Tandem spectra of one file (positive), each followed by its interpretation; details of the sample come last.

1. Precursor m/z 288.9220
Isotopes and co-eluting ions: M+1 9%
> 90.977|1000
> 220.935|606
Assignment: Reads as inorganic or metal-containing ion. It comes off at 11.0 min. Collision energy 40.

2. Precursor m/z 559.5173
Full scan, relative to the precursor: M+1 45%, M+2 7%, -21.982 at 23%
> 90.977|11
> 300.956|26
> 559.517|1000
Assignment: Reads as inorganic or metal-containing ion. It comes off at 11.0 min. Collision energy 40.

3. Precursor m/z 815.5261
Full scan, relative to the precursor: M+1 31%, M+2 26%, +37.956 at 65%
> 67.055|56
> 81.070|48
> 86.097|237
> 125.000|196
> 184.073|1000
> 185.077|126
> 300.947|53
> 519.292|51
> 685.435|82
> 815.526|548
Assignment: Low-mass fragments fit 86.097 C5H12N+, 67.055 C5H7+. It comes off at 11.0 min. Collision energy 40.

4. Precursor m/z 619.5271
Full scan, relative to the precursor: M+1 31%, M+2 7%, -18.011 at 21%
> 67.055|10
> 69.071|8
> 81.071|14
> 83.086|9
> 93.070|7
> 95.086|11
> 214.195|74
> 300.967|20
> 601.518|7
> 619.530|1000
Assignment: Ion formula probably C39H71O5+. This scan alone may not settle the call. It comes off at 11.0 min. Collision energy 40.

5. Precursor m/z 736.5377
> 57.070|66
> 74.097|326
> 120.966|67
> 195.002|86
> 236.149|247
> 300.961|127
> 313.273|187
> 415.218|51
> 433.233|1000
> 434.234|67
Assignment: Low-mass fragments fit 74.097 C4H12N+, 57.070 C4H9+. The spectrum may be mixed. It comes off at 11.0 min. Collision energy 40.

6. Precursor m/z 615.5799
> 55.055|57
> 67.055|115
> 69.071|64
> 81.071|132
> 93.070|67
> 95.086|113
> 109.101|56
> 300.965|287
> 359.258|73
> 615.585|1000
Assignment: Low-mass fragments fit 109.101 C8H13+, 95.086 C7H11+, 93.070 C7H9+, 81.071 C6H9+, 69.071 C5H9+, 67.055 C5H7+. The spectrum may be mixed. It comes off at 11.0 min. Collision energy 40.

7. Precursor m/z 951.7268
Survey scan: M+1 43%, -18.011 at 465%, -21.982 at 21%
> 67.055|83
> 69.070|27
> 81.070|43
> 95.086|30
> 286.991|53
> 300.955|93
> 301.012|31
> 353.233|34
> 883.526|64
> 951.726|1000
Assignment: Ion formula probably C57H100NaO9+. This scan alone may not settle the call. It comes off at 11.0 min. Collision energy 40.
Peak formulas, by exact mass: m/z 67.055 C5H7+; m/z 69.070 C5H9+; m/z 81.070 C6H9+; m/z 95.086 C7H11+; m/z 353.233 C20H33O5+; m/z 951.726 precursor

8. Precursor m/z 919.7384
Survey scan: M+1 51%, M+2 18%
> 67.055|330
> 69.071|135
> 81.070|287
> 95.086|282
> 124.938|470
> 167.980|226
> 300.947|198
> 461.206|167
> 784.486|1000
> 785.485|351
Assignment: Low-mass fragments fit 95.086 C7H11+, 81.070 C6H9+, 69.071 C5H9+, 67.055 C5H7+. It comes off at 11.1 min. Collision energy 40.

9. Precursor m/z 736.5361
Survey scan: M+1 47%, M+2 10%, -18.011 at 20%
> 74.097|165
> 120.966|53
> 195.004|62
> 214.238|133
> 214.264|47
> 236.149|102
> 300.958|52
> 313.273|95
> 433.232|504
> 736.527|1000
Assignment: Low-mass fragments fit 74.097 C4H12N+. It comes off at 11.1 min. Collision energy 40.

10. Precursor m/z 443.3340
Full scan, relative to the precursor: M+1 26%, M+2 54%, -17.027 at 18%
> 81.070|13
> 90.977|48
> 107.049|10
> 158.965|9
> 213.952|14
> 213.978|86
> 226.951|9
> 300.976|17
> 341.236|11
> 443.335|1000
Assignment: Low-mass fragments fit 107.049 C7H7O+, 81.070 C6H9+. It comes off at 11.1 min. Collision energy 40.

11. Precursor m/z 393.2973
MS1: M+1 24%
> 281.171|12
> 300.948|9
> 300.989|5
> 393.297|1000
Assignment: Ion formula probably C22H42NaO4+. It comes off at 11.1 min. Collision energy 40.

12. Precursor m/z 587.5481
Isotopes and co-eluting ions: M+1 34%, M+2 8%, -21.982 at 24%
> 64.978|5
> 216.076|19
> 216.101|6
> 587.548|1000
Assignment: The ion is C36H72N2NaO2+. Another ion of the same compound would help confirm this. It comes off at 11.1 min. Collision energy 40.

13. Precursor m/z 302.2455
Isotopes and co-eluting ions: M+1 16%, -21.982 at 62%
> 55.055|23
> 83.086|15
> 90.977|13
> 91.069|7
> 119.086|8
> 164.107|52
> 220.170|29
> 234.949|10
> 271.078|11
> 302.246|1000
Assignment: The ion is C18H33NNaO+. Another ion of the same compound would help confirm this. It comes off at 11.1 min. Collision energy 40.

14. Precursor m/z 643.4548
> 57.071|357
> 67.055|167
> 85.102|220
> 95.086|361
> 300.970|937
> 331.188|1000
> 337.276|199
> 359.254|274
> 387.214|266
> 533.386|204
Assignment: Ion formula probably C37H64NaO7+. The spectrum may be mixed. It comes off at 11.1 min. Collision energy 40.
Peak formulas, by exact mass: m/z 57.071 C4H9+; m/z 67.055 C5H7+; m/z 85.102 C6H13+; m/z 95.086 C7H11+; m/z 331.188 C18H28NaO4+; m/z 337.276 C21H37O3+; m/z 533.386 C32H53O6+ loss of C5H11NaO

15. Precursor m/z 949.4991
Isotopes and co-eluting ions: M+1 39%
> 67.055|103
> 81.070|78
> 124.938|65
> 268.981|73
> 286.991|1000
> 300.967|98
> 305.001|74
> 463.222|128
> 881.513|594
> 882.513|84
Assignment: Low-mass fragments fit 81.070 C6H9+, 67.055 C5H7+. It comes off at 11.1 min. Collision energy 40.

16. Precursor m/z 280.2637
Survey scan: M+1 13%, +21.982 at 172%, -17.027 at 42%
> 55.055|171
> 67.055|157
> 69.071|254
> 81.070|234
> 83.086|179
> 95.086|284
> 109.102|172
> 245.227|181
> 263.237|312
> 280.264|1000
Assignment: The ion is C18H34NO+. Class: Fatty Acyls. It comes off at 11.1 min. Collision energy 40.
Peak formulas, by exact mass: m/z 55.055 C4H7+; m/z 67.055 C5H7+; m/z 69.071 C5H9+; m/z 81.070 C6H9+ loss of C12H25NO; m/z 83.086 C6H11+ loss of C12H23NO; m/z 95.086 C7H11+ loss of C11H23NO; m/z 109.102 C8H13+ loss of C10H21NO; m/z 245.227 C18H29+ loss of H2O + NH3; m/z 263.237 C18H31O+ loss of NH3; m/z 280.264 precursor

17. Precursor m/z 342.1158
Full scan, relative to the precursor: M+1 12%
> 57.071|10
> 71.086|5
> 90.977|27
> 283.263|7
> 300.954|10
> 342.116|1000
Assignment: Low-mass fragments fit 71.086 C5H11+, 57.071 C4H9+. It comes off at 11.1 min. Collision energy 40.

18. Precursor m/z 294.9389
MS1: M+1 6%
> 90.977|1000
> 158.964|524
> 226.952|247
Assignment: Reads as inorganic or metal-containing ion. It comes off at 11.1 min. Collision energy 40.

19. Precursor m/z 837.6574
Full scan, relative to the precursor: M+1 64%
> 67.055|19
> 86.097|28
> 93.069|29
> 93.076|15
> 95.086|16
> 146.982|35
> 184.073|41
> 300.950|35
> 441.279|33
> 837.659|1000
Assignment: Low-mass fragments fit 95.086 C7H11+, 86.097 C5H12N+, 67.055 C5H7+. It comes off at 11.1 min. Collision energy 40.

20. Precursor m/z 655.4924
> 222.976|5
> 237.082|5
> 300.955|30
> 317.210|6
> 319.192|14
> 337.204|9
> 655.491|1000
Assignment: Ion formula probably C39H68NaO6+. This scan alone may not settle the call. The spectrum may be mixed. It comes off at 11.1 min. Collision energy 40.

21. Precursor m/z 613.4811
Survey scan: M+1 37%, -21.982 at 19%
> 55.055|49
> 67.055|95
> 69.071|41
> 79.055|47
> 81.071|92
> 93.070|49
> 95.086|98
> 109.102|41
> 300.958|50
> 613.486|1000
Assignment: The ion is C39H65O5+. Class: Glycerolipids. This scan alone may not settle the call. It comes off at 11.1 min. Collision energy 40.
Peak formulas, by exact mass: m/z 55.055 C4H7+; m/z 67.055 C5H7+; m/z 69.071 C5H9+; m/z 79.055 C6H7+; m/z 81.071 C6H9+; m/z 93.070 C7H9+; m/z 95.086 C7H11+; m/z 109.102 C8H13+; m/z 613.486 precursor

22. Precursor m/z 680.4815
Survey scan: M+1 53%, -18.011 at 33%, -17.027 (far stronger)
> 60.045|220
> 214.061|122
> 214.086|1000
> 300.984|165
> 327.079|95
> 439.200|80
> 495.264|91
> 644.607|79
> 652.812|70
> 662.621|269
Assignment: Ion formula probably C42H67NO4P+. Another ion of the same compound would help confirm this. It comes off at 11.1 min. Collision energy 40.

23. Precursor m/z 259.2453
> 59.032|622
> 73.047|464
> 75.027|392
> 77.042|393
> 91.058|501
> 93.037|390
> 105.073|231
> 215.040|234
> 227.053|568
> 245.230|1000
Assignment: No annotation. The spectrum may be mixed. It comes off at 11.1 min. Collision energy 40.

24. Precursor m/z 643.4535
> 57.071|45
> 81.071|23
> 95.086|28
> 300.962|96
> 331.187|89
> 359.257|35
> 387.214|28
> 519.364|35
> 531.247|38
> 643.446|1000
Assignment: Ion formula probably C37H64NaO7+. Another ion of the same compound would help confirm this. The spectrum may be mixed. It comes off at 11.1 min. Collision energy 40.

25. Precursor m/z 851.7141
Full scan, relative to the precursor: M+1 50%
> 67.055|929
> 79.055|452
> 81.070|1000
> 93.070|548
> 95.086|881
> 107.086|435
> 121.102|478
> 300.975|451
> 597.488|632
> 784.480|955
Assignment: Low-mass fragments fit 121.102 C9H13+, 107.086 C8H11+, 95.086 C7H11+, 93.070 C7H9+, 81.070 C6H9+, 79.055 C6H7+, 67.055 C5H7+. It comes off at 11.1 min. Collision energy 40.

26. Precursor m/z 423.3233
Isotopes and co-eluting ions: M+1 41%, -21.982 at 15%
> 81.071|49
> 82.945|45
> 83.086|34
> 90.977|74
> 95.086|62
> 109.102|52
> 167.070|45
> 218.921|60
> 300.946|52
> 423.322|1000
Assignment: Low-mass fragments fit 109.102 C8H13+, 95.086 C7H11+, 83.086 C6H11+, 81.071 C6H9+. It comes off at 11.1 min. Collision energy 40.

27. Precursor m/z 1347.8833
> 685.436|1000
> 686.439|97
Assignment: Ion formula probably C84H126NaO8P2+. Another ion of the same compound would help confirm this. Some main peaks are unassigned, so the spectrum may be mixed. It comes off at 11.1 min. Collision energy 40.

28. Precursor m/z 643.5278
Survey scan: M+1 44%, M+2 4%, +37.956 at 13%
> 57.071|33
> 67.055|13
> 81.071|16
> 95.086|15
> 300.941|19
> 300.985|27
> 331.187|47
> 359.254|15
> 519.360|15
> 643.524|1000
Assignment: Low-mass fragments fit 95.086 C7H11+, 81.071 C6H9+, 67.055 C5H7+, 57.071 C4H9+. It comes off at 11.1 min. Collision energy 40.

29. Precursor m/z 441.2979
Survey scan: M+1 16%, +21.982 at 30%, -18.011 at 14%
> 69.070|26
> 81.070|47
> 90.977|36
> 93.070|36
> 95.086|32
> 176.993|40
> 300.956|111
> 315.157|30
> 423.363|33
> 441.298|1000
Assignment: Low-mass fragments fit 95.086 C7H11+, 93.070 C7H9+, 81.070 C6H9+, 69.070 C5H9+. It comes off at 11.1 min. Collision energy 40.

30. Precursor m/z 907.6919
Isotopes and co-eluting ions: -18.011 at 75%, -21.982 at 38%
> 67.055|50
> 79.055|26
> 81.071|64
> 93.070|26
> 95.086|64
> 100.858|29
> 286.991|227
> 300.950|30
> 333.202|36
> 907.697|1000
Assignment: Low-mass fragments fit 95.086 C7H11+, 93.070 C7H9+, 81.071 C6H9+, 79.055 C6H7+, 67.055 C5H7+. It comes off at 11.1 min. Collision energy 40.

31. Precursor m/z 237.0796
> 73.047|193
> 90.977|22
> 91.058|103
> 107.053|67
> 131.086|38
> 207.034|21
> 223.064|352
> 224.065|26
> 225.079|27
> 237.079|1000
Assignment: Reads as siloxane background ion. It comes off at 11.1 min. Collision energy 40.

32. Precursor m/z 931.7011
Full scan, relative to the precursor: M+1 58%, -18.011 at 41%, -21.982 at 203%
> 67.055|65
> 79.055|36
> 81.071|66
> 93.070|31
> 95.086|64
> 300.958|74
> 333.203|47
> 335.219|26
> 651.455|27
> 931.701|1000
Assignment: Ion formula probably C57H96NaO8+. It comes off at 11.1 min. Collision energy 40.
Peak formulas, by exact mass: m/z 67.055 C5H7+; m/z 79.055 C6H7+; m/z 81.071 C6H9+; m/z 93.070 C7H9+; m/z 95.086 C7H11+; m/z 333.203 C18H30NaO4+; m/z 335.219 C18H32NaO4+; m/z 931.701 precursor

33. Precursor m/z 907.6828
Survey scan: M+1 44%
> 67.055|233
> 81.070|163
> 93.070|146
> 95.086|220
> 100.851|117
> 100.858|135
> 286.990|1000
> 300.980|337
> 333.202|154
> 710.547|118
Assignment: Low-mass fragments fit 95.086 C7H11+, 93.070 C7H9+, 81.070 C6H9+, 67.055 C5H7+. It comes off at 11.1 min. Collision energy 40.

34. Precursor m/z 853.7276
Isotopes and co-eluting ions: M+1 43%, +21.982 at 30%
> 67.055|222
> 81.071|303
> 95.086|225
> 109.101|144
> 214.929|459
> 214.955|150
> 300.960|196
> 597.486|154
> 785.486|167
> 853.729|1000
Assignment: Low-mass fragments fit 109.101 C8H13+, 95.086 C7H11+, 81.071 C6H9+, 67.055 C5H7+. It comes off at 11.1 min. Collision energy 40.

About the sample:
Species: Triticum aestivum
MS platform: Thermo Q Exactive HF-X Orbitrap
Method: positive polarity, C18
Strain: Zhoumai 22
Material: grain
Extract: 80% methanol
Sample: cultivar: ZM22; chromatography: Reversed phase; Thermo Hypersil GOLD C18 (100 x 2.1mm, 1.9um)
Data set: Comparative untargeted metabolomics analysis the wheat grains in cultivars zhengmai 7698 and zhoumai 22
